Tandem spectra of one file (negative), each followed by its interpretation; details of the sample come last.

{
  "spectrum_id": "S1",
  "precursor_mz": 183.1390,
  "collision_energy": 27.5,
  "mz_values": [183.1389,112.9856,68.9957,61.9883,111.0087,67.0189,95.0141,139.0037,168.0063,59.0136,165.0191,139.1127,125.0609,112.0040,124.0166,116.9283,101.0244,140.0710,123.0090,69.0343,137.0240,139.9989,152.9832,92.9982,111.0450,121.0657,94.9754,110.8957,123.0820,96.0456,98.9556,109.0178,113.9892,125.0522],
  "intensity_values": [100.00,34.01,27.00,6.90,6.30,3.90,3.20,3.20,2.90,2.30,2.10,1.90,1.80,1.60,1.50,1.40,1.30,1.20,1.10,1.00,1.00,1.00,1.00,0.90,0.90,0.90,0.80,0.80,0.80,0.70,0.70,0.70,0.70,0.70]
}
Small ions: 139.1127 C9H15O-, 67.0189 C4H3O-, 59.0136 C2H3O2-.

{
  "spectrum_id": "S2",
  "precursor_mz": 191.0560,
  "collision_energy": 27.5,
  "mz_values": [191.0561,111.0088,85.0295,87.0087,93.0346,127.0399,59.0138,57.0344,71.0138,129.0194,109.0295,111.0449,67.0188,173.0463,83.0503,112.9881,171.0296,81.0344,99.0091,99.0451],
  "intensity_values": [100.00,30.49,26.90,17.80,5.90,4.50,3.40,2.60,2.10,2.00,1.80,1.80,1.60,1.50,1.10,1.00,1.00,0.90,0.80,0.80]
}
Fragment formulas: 127.0399 C6H7O3-, 111.0088 C5H3O3-, 93.0346 C6H5O-, 87.0087 C3H3O3-, 85.0295 C4H5O2-, 59.0138 C2H3O2-. [M-H]- of C7H12O6, probably Quinic acid, O=C(O)C1(O)CC(O)C(O)C(O)C1. Class: Organooxygen compounds. Confidence 0.82.
Chance of each structure for C7H12O6 [M-H]-: Quinic acid, O=C(O)C1(O)CC(O)C(O)C(O)C1: 82%; something else: 18%

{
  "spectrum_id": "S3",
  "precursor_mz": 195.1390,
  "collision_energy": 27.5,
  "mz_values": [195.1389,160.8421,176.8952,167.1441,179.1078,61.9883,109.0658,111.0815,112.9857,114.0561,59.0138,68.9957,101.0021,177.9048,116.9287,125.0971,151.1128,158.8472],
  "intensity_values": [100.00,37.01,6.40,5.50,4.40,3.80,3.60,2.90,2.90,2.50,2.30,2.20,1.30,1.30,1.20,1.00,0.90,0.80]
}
Ion formula probably C12H19O2-. The call may need more than this one scan.

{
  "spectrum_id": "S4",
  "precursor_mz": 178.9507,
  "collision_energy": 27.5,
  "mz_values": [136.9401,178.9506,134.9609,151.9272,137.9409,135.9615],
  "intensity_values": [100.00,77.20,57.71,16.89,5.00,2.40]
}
Reads as inorganic or metal-containing ion. Confidence 0.80.

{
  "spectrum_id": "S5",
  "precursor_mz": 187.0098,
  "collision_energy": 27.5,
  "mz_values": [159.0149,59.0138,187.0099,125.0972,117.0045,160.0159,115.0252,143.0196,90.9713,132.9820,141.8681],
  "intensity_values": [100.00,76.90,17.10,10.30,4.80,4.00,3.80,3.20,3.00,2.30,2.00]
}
Mass differences fit CO to 159.0149.

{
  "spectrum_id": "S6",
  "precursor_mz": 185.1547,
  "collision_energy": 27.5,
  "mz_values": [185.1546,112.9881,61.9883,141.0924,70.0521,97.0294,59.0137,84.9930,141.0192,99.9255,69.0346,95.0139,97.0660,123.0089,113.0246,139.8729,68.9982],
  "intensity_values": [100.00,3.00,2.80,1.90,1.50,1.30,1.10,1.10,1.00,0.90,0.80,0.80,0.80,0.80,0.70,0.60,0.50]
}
Fragment formulas: 141.0924 C8H13O2-, 59.0137 C2H3O2-. The ion is C11H21O2-.

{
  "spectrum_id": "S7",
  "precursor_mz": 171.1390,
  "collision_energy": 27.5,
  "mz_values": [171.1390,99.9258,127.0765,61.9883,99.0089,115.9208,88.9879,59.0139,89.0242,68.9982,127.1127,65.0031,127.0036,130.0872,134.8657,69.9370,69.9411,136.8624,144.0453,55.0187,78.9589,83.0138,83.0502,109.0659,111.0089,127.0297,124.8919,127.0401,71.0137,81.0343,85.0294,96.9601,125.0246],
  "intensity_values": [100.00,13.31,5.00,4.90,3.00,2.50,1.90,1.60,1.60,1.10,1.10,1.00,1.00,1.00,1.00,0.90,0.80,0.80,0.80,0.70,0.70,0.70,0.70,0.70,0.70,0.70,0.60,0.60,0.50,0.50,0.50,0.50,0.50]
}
Main product ions: 127.1127 C8H15O-, 127.0765 C7H11O2-, 59.0139 C2H3O2-, 55.0187 C3H3O-. The ion is C10H19O2-.

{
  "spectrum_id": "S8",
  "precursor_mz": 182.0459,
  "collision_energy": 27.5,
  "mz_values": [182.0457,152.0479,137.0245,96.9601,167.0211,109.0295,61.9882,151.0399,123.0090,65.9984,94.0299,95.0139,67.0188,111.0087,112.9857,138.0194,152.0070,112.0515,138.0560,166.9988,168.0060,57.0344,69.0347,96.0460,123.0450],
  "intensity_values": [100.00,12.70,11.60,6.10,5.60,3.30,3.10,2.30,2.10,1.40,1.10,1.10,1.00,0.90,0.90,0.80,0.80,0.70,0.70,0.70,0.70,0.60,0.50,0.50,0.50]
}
Main product ions: 137.0245 C7H5O3-, 109.0295 C6H5O2-, 95.0139 C5H3O2-, 94.0299 C5H4NO-, 67.0188 C4H3O-, 65.9984 C3NO-. The ion is C8H8NO4-.

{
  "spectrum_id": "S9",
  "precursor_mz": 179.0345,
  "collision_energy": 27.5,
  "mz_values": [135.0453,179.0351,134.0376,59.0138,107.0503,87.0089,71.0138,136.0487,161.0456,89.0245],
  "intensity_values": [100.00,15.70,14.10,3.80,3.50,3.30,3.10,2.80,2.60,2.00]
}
[M-H]- of C9H8O4, probably Caffeic acid, O=C(O)C=Cc1ccc(O)c(O)c1. Confidence 0.87.
Chance of each structure for C9H8O4 [M-H]-: Caffeic acid, O=C(O)C=Cc1ccc(O)c(O)c1: 87%; something else: 13%

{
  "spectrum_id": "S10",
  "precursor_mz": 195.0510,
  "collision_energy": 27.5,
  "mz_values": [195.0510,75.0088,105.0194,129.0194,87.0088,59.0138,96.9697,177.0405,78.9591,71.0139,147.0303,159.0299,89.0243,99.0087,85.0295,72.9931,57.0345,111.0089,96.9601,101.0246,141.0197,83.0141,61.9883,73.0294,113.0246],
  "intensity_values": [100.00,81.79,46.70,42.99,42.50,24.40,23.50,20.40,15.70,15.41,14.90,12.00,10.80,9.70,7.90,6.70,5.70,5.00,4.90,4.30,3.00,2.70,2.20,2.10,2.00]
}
Fragment formulas: 177.0405 C6H9O6-, 129.0194 C5H5O4-, 105.0194 C3H5O4-, 87.0088 C3H3O3-, 75.0088 C2H3O3-, 59.0138 C2H3O2-. Likely Gluconic acid, O=C(O)C(O)C(O)C(O)C(O)CO or a close isomer (C6H12O7, [M-H]-). Class: Organooxygen compounds. Confidence 0.88.
Chance of each structure for C6H12O7 [M-H]-: Gluconic acid, O=C(O)C(O)C(O)C(O)C(O)CO: 88%; something else: 12%

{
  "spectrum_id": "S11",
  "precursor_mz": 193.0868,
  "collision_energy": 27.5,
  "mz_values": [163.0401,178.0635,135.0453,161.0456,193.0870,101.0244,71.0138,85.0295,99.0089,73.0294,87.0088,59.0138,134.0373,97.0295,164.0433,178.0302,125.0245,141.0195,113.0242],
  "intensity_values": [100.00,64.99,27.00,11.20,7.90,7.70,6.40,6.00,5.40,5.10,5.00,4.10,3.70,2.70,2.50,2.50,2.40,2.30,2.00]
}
Assigned ions: 163.0401 C9H7O3-, 135.0453 C8H7O2-, 101.0244 C4H5O3-, 71.0138 C3H3O2-. [M-H]- of C11H14O3; best candidate, uncertain: Methoxyeugenol, C=CCc1cc(OC)c(O)c(OC)c1. Class: Phenols. Confidence 0.57.
Chance of each structure for C11H14O3 [M-H]-: Methoxyeugenol, C=CCc1cc(OC)c(O)c(OC)c1: 57%; something else: 43%

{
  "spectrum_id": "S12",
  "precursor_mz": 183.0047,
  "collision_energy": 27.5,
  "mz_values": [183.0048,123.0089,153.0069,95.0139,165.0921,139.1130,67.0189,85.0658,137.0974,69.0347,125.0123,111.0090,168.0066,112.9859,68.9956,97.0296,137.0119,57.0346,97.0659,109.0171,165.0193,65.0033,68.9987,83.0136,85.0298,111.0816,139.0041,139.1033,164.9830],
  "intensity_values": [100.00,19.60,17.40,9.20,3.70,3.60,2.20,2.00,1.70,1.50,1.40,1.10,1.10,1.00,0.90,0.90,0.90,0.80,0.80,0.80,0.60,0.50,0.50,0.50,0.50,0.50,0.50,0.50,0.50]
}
Assigned ions: 111.0090 C5H3O3-, 95.0139 C5H3O2-, 67.0189 C4H3O-. The ion is C6H3N2O5-.

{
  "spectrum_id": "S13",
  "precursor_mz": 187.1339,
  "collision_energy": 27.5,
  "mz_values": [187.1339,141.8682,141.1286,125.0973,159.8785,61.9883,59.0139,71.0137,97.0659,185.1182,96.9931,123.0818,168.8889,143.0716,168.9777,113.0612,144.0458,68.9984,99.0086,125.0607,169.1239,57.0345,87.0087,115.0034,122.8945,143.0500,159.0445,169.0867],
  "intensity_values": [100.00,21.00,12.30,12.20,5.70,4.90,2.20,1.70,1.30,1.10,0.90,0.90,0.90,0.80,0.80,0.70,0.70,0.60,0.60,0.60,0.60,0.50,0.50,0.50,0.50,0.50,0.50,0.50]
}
Assigned ions: 141.1286 C9H17O-, 125.0973 C8H13O-, 59.0139 C2H3O2-. The ion is C10H19O3-.

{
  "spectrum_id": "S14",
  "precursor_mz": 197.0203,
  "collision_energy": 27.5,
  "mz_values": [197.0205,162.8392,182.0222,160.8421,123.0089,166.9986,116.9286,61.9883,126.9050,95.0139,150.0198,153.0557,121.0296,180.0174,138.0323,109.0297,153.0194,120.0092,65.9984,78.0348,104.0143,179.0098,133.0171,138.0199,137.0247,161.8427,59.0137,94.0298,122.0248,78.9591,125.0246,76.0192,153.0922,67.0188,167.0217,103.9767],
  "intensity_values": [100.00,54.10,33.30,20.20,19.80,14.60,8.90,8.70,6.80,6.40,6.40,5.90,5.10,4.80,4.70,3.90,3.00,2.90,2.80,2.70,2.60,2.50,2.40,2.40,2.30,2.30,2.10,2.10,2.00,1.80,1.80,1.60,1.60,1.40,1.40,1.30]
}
Assigned ions: 109.0297 C6H5O2-, 95.0139 C5H3O2-, 65.9984 C3NO-. The ion is C7H5N2O5-.

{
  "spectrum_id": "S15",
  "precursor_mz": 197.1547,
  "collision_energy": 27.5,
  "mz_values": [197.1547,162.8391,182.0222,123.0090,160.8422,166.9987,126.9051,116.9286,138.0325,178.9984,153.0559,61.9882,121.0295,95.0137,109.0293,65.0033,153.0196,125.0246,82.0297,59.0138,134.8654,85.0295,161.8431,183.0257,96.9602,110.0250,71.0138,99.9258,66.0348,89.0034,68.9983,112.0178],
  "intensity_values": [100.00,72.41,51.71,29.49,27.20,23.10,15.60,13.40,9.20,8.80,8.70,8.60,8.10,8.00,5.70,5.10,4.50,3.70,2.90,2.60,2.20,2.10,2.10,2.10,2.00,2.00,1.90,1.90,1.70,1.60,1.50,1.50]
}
No annotation.

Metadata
Source given for the study: Zanthoxylum armatum
MS platform: Q Exactive
Dataset: Reference metabolome of Zanthoxylum armatum, several tissues, redundant spectra removed
